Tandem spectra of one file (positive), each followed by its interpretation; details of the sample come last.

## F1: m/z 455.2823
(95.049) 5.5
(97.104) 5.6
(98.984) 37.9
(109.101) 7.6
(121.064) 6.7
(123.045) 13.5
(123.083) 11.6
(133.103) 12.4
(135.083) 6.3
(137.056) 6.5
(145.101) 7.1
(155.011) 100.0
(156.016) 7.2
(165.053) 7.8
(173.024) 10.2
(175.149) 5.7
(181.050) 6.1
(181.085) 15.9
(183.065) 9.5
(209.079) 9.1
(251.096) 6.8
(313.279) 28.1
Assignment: Fragments with one fitting formula: 145.101 C11H13+. RT = 390 s

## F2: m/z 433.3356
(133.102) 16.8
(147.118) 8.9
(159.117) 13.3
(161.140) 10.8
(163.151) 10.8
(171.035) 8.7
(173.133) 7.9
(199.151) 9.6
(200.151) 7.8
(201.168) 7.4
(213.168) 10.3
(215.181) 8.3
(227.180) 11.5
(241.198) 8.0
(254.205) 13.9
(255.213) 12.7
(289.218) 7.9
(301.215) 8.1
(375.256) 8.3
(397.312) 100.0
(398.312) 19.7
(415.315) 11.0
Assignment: Formula candidates: C24H49O4S+ (72% of fragment height). Fragments with one fitting formula: 173.133 C13H17+, 161.140 C6H17N4O+, 159.117 C12H15+, 147.118 C11H15+, 133.102 C10H13+. RT = 394 s

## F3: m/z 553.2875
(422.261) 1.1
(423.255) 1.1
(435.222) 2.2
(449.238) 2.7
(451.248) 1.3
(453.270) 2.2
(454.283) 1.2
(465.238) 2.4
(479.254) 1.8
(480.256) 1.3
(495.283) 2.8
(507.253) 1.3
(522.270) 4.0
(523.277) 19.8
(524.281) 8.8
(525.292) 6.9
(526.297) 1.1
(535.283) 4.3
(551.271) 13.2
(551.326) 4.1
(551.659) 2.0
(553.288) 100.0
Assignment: Precursor loses CO to 525.292, CH2O to 523.277. RT = 408 s

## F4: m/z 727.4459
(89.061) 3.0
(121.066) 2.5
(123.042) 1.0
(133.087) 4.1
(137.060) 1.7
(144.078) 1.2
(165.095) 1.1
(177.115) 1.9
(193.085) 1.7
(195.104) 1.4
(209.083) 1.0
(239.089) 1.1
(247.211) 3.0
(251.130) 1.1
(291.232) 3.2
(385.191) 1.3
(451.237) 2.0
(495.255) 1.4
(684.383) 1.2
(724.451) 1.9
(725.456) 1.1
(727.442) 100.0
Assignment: No confident match or formula. RT = 412 s

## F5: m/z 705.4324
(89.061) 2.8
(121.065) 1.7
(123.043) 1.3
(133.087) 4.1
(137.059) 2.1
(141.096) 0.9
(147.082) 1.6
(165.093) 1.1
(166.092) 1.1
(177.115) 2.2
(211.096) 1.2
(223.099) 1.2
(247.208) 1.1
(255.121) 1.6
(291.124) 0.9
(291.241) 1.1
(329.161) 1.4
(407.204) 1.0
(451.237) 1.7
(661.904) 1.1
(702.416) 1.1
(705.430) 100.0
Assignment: Best ion formula, uncertain: C32H65O16+. This scan alone may not settle the call. RT = 412 s

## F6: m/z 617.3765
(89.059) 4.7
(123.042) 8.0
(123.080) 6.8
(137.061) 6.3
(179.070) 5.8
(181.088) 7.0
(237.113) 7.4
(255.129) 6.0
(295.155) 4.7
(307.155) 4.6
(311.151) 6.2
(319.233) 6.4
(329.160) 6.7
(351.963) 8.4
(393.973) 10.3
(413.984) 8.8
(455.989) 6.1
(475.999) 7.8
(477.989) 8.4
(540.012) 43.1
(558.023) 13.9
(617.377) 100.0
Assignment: Fragments with one fitting formula: 89.059 C4H9O2+. RT = 418 s

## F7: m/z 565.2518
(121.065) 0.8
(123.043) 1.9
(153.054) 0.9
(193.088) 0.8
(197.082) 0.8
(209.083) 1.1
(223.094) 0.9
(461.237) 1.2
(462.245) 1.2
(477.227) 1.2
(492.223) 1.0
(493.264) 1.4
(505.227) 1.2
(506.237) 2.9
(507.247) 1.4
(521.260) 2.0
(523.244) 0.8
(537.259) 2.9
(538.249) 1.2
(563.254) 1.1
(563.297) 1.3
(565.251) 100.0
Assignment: Precursor loses CO to 537.259, C2H2O to 523.244, CO2 to 521.260. RT = 418 s

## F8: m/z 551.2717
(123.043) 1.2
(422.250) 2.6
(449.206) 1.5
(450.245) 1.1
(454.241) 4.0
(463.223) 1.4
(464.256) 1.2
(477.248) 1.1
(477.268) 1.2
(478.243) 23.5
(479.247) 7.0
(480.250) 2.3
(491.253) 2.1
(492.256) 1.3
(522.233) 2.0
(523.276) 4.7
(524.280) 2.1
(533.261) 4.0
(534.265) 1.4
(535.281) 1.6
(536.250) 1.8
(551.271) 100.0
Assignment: Formula candidates: C26H39N4O9+ (88% of fragment height). Precursor loses H2O to 533.261, CO to 523.276. RT = 459 s

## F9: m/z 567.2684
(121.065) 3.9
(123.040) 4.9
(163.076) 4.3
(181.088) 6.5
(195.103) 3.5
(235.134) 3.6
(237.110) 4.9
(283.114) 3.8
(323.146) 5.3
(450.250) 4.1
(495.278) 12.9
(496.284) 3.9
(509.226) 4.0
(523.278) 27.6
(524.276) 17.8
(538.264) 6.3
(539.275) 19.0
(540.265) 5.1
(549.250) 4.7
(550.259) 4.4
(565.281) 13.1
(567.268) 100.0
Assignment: Precursor loses CO to 539.275, CO2 to 523.278. RT = 468 s

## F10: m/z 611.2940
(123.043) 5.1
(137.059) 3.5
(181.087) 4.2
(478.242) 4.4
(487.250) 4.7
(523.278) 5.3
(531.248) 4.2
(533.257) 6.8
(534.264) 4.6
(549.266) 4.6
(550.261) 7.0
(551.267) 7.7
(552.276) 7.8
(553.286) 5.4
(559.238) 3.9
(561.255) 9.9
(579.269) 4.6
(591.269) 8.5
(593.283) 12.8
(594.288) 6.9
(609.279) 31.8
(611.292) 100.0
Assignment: Formula candidates: C27H47O15+ (96% of fragment height). If right, neutral C27H46O15, [M+H]+. Assuming C27H47O15+: assigned ions: 593.283 C27H45O14+, 579.269 C26H43O14+, 561.255 C26H41O13+, 559.238 C26H39O13+, 553.286 C25H45O13+, 551.267 C25H43O13+, 533.257 C25H41O12+, 531.248 C25H39O12+, 523.278 C24H43O12+, 487.250 C24H39O10+, 181.087 C10H13O3+. Precursor loses H2O to 593.283, CH4O to 579.269. RT = 469 s

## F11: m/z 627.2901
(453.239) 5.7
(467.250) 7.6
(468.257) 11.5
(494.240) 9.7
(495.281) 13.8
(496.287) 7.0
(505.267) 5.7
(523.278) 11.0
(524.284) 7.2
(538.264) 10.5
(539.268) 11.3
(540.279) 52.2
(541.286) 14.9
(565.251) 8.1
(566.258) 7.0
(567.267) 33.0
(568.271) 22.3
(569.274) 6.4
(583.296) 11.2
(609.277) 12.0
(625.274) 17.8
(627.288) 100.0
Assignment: Formula candidates: C34H41F2N2O7+ (100% of fragment height); C28H43N4O12+ (100% of fragment height). If right, neutral C34H40F2N2O7, [M+H]+. Assuming C34H41F2N2O7+: fragment formulas: 609.277 C34H39F2N2O6+, 583.296 C33H41F2N2O5+, 568.271 C32H39FNO7+, 567.267 C32H37F2N2O5+, 565.251 C32H35F2N2O5+. Precursor loses H2O to 609.277, C2H4O2 to 567.267. RT = 471 s

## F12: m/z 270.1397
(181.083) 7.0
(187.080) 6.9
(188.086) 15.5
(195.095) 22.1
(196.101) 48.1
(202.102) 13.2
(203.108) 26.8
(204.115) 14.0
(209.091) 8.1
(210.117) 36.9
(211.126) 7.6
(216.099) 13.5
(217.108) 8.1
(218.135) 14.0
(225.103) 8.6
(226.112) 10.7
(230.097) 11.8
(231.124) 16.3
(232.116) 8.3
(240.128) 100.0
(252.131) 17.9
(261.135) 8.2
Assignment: Precursor loses H2O to 252.131, CH2O to 240.128. RT = 471 s

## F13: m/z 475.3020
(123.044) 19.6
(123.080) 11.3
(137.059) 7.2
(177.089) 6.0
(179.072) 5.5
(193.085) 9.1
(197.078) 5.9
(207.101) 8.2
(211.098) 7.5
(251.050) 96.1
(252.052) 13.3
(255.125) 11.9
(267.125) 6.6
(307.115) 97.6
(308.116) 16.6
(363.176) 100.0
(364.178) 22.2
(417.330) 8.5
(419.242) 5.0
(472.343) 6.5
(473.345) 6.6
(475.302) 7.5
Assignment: C28H44O4P+; most likely C28H43O4P as [M+H]+. No structure assigned. Much of the strong signal is not assigned to this ion. RT = 479 s

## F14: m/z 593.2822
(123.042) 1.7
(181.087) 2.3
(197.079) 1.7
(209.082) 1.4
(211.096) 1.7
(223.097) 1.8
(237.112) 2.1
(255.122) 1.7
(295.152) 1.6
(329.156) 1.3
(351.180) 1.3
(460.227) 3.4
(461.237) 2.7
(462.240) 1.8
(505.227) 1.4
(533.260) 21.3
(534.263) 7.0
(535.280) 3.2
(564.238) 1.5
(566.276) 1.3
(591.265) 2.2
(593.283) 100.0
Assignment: Precursor loses C2H4O2 to 533.260, C5H8O4 to 461.237. RT = 489 s

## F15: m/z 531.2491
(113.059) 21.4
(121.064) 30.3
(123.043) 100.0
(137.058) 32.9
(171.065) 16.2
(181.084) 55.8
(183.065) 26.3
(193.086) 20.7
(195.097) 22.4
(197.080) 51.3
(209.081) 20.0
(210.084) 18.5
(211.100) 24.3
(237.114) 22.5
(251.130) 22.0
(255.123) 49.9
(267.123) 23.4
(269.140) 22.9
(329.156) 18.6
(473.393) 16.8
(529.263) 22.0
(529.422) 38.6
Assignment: Unknown. RT = 511 s

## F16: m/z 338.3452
(69.071) 37.9 [C5H9+]
(81.071) 42.0 [C6H9+]
(83.086) 96.0 [C6H11+]
(95.086) 81.9 [C7H11+]
(97.065) 52.0 [C6H9O+]
(97.102) 100.0 [C7H13+]
(100.076) 54.6 [C5H10NO+]
(107.086) 52.2 [C8H11+]
(109.102) 39.7 [C8H13+]
(111.081) 56.2 [C7H11O+]
(111.118) 41.4 [C8H15+]
(114.092) 60.4 [C6H12NO+]
(121.101) 80.4 [C9H13+]
(125.097) 46.4 [C8H13O+]
(128.107) 41.5 [C7H14NO+]
(135.118) 84.1 [C10H15+]
(139.113) 37.1
(149.134) 61.2
(163.150) 33.9
(303.307) 41.8 [C22H39+ (loss of H2O + NH3)]
(321.317) 30.1 [C22H41O+ (loss of NH3)]
(338.344) 52.8 [C22H44NO+ precursor]
Assignment: C22H44NO+; most likely C22H43NO as [M+H]+. No structure assigned. Likely class: Fatty Acyls. (p = 0.96). RT = 544 s

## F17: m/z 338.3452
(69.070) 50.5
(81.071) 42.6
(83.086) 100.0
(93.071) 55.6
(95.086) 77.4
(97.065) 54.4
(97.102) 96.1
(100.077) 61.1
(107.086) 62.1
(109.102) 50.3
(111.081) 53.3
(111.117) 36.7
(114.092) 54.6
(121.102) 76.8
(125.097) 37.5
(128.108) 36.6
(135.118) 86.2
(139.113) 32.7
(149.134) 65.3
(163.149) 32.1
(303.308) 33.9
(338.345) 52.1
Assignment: Precursor loses H2O + NH3 to 303.308. Fragments with one fitting formula: 139.113 C9H15O+, 135.118 C10H15+, 128.108 C7H14NO+, 125.097 C8H13O+, 121.102 C9H13+, 114.092 C6H12NO+, 111.117 C8H15+, 111.081 C7H11O+, 109.102 C8H13+, 107.086 C8H11+, 100.077 C5H10NO+, 97.102 C7H13+, 97.065 C6H9O+, 95.086 C7H11+, 93.071 C7H9+, 83.086 C6H11+, 81.071 C6H9+, 69.070 C5H9+. RT = 547 s

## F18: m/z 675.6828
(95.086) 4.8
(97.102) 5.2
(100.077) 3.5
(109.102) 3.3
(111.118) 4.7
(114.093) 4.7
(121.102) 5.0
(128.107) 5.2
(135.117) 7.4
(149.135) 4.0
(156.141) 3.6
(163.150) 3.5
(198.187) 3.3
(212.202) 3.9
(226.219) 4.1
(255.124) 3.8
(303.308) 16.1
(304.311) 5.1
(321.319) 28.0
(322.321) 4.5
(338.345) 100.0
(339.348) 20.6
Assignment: The ion at 338.345 would be the monomer if this is a proton-bound dimer. Fragments with one fitting formula: 135.117 C10H15+, 97.102 C7H13+. RT = 548 s

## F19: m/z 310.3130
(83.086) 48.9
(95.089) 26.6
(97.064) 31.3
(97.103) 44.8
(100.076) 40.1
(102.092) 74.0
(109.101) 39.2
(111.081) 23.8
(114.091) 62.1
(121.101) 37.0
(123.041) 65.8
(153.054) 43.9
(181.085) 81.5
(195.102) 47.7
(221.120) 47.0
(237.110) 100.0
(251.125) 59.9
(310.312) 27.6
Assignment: Best ion formula, uncertain: C20H40NO+. This scan alone may not settle the call. Much of the strong signal is not assigned to this ion. RT = 551 s

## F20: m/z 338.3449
(69.070) 43.7 [C5H9+]
(81.070) 49.3 [C6H9+]
(83.086) 100.0 [C6H11+]
(93.071) 53.2 [C7H9+]
(95.086) 62.7 [C7H11+]
(97.064) 38.5 [C6H9O+]
(97.101) 91.5 [C7H13+]
(100.076) 57.4 [C5H10NO+]
(107.086) 51.0 [C8H11+]
(109.102) 53.6 [C8H13+]
(111.081) 38.7 [C7H11O+]
(111.118) 43.4 [C8H15+]
(114.092) 47.3 [C6H12NO+]
(121.102) 68.5 [C9H13+]
(125.097) 36.2 [C8H13O+]
(135.117) 99.4 [C10H15+]
(139.112) 43.1 [C9H15O+ (loss of C13H29N)]
(149.134) 63.5 [C11H17+ (loss of C11H27NO)]
(163.149) 42.7 [C12H19+ (loss of C10H25NO)]
(303.308) 30.2
(321.317) 33.3 [C22H41O+ (loss of NH3)]
(338.344) 66.1 [C22H44NO+ precursor]
Assignment: A weak lead: FA 22:1 amide, C22H43NO, [M+H]+. (p = 0.97). RT = 578 s

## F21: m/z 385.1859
(121.063) 31.9
(123.042) 89.8
(125.020) 10.8 [C4H6NaO3+]
(137.058) 23.3
(138.067) 13.6
(164.083) 12.0
(165.091) 10.3 [C10H13O2+]
(179.072) 12.1
(179.106) 14.2
(181.086) 42.9 [C10H13O3+]
(183.064) 46.7
(195.102) 17.0
(197.079) 26.3
(223.095) 13.8 [C10H16NaO4+ (loss of C7H14O4)]
(225.076) 11.2
(237.111) 16.4
(253.105) 17.7 [C11H18NaO5+ (loss of C6H12O3)]
(255.123) 100.0
(256.128) 11.8
(311.152) 10.3
(383.197) 14.3
(385.185) 18.1 [C17H30NaO8+ precursor]
Assignment: Best ion formula, uncertain: C17H30NaO8+. (p = 0.60). RT = 583 s

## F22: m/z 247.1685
(83.062) 8.3
(107.061) 8.4 [C6H7N2+ (loss of C6H12N4)]
(124.087) 100.0 [C6H10N3+ (loss of C6H9N3)]
(125.092) 10.4
(148.088) 22.6 [C8H10N3+ (loss of C4H9N3)]
(165.112) 4.4
Assignment: Best ion formula, uncertain: C12H19N6+. (p = 0.74). RT = 584 s

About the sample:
Organism or sample type: Ceratotherium simum simum
Acquired on: maXis
Preparation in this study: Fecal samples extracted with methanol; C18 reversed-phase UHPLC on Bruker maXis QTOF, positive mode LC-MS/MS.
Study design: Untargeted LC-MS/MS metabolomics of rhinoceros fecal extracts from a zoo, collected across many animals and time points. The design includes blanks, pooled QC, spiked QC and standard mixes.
Extract: methanol
Material: feces
Method: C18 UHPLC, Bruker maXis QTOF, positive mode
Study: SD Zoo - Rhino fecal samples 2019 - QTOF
